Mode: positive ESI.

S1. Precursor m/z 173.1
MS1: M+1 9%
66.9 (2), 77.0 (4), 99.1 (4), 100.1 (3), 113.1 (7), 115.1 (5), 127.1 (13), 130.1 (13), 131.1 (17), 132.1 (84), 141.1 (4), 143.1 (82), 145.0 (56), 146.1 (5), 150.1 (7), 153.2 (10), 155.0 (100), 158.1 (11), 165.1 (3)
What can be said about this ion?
Tentative composition C8H17N2O2+. This ion alone may not settle the call. Elutes at 11.8 min. Collision energy 35.

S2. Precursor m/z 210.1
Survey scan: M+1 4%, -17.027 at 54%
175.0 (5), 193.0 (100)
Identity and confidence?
Ion formula C6H12NO7+; adduct and structure open. A better scan would help confirm this. Elutes at 10.3 min. Collision energy 35.

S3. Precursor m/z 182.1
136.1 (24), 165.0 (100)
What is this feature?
Tentative composition C9H12NO3+. Elutes at 12.0 min. Collision energy 35.

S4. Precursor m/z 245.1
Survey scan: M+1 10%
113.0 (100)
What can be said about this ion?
Ion formula C9H13N2O6+; adduct and structure open. A better scan would help confirm this. Estimated probability 0.93. Elutes at 11.7 min. Collision energy 35.

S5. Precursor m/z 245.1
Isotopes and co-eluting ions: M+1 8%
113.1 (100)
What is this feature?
Ion formula C9H13N2O6+; adduct and structure open. A better scan would help confirm this. Elutes at 11.7 min. Collision energy 35.

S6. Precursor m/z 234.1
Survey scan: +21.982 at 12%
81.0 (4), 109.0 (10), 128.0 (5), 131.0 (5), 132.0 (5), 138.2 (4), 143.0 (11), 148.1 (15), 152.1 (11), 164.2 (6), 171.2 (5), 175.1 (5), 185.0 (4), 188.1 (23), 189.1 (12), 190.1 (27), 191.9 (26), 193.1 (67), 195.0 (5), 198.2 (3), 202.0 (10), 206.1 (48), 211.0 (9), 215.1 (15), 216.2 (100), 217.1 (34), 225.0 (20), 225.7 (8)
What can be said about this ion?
Tentative composition C8H12NO7+. This ion alone may not settle the call. Elutes at 10.4 min. Collision energy 35.

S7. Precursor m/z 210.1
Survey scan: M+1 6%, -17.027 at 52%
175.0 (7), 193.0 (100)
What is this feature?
Ion formula C6H12NO7+; adduct and structure open. A better scan would help confirm this. Elutes at 10.3 min. Collision energy 35.

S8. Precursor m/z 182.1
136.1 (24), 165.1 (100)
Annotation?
Ion formula C9H12NO3+; adduct and structure open. Estimated probability 0.95. Elutes at 11.9 min. Collision energy 35.

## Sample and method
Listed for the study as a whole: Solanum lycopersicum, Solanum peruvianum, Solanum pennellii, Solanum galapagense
MS platform: LTQ-FT (Thermo Fisher Scientific)
Sample metadata: cultivar: LA1408; tissue: fruit; organism: Solanum galapagense
Data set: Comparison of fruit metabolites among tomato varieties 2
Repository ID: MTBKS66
